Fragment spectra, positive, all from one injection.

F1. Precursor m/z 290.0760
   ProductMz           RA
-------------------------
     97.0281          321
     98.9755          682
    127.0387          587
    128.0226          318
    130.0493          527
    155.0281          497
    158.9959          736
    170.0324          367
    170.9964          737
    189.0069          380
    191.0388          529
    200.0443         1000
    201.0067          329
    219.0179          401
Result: Losses from the precursor: C6H10O5 to 128.0226. Fragments with one fitting formula: 130.0493 C5H8NO3+, 127.0387 C6H7O3+. No formula scored well. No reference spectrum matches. Retention 17 s.

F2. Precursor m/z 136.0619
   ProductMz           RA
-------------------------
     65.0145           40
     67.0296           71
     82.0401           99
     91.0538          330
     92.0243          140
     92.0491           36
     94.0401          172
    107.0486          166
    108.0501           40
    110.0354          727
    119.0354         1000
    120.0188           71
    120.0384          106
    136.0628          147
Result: Composition C5H6N5+; not identified further. A better scan would help confirm this. Retention 19 s.

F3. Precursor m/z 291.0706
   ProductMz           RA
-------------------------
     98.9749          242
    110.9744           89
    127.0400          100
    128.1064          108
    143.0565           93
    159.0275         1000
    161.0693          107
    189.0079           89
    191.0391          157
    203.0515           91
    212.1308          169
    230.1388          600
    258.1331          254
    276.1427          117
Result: Ion formula probably C10H12N4NaO5+. Retention 25 s.

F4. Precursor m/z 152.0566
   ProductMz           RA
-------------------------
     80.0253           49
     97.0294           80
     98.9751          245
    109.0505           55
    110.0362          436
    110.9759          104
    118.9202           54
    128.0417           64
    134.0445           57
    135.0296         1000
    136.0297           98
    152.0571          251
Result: Composition C5H6N5O+; not identified further. A better scan would help confirm this. Confidence 0.98. Retention 25 s.
Assigned peaks: 109.0505 C4H5N4+ (loss of HNCO) | 135.0296 C5H3N4O+ (loss of NH3) | 152.0571 precursor

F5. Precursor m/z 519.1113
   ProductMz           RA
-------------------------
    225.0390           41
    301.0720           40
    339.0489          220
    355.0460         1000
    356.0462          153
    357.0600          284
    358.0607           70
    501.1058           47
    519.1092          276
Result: Ion formula probably C22H24NaO13+. This ion alone may not settle the call. Retention 206 s.

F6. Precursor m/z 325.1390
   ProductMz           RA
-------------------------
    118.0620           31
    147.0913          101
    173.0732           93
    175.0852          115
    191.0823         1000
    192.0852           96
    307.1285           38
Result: Likely Quinoxalinedione + 2Methyl +, Cc1cc2[nH]c(=O)c(=O)n(CC(O)C(O)C(O)CO)c2cc1C (C15H20N2O6, [M+H]+). Confidence 0.79. Retention 207 s.
Ranked candidates for C15H20N2O6 [M+H]+: 0.79 Quinoxalinedione + 2Methyl +, Cc1cc2[nH]c(=O)c(=O)n(CC(O)C(O)C(O)CO)c2cc1C | 0.05 Cc1cc2[nH]c(=O)c(=O)[nH]c2c(CC(O)C(O)C(O)CO)c1C | 0.16 not listed
Assigned peaks: 147.0913 C9H11N2+ | 191.0823 C10H11N2O2+

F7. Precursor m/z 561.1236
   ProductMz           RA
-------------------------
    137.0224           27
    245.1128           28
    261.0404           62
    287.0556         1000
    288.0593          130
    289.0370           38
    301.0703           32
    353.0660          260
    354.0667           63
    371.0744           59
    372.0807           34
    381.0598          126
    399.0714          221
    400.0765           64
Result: Losses from the precursor: C6H10O5 to 399.0714, C6H12O6 to 381.0598. No formula scored well. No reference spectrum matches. Retention 216 s.

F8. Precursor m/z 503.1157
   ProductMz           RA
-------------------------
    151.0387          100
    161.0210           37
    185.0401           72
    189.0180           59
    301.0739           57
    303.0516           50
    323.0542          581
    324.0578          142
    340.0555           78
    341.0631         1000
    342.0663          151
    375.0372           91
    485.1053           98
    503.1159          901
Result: Ion C22H24NaO12+, likely [M+Na]+ of C22H24O12; structure open. A better scan would help confirm this. Confidence 0.89. Retention 220 s.
Assigned peaks: 151.0387 C8H7O3+ | 341.0631 C16H14NaO7+ | 485.1053 C22H22NaO11+ (loss of H2O) | 503.1159 precursor

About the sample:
Source given for the study: food metagenome
Mass spectrometer: maXis
Preparation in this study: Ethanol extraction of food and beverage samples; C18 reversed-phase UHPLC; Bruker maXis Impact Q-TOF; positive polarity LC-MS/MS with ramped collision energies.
Material: food and beverage
Extract: ethanol
Method: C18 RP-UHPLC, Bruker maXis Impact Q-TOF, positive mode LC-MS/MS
Data set: Global Foodomics dataset 3500
Keywords: food
